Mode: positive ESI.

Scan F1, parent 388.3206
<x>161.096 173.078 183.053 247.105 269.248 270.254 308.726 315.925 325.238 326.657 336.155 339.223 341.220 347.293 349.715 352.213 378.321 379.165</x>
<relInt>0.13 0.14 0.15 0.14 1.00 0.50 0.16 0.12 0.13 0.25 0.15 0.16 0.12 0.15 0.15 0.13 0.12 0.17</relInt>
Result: Best ion formula, uncertain: C25H42NO2+. Retention time: 351 s.

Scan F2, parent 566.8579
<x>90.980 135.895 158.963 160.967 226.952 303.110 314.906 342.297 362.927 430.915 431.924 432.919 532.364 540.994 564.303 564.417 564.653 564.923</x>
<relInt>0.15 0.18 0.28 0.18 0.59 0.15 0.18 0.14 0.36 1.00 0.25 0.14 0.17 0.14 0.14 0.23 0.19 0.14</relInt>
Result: Reads as inorganic or metal-containing ion. Retention time: 579 s.

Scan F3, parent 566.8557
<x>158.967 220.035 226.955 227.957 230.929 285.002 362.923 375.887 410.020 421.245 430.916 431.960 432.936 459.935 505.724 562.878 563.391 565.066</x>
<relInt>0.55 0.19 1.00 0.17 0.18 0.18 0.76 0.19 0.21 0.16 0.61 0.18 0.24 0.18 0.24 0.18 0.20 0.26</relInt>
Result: Reads as inorganic or metal-containing ion. Retention time: 608 s.

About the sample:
Species: Homo sapiens
Acquired on: maXis
Study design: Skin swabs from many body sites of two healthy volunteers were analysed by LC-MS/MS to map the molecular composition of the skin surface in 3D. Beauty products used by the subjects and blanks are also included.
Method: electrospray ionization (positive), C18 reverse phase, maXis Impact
Clinical group: healthy
Extract: ethanol-water (1:1)
Material: skin swab
Title: 3D molecular analysis of skin surface -man -Woman. MS/MS Data
Repository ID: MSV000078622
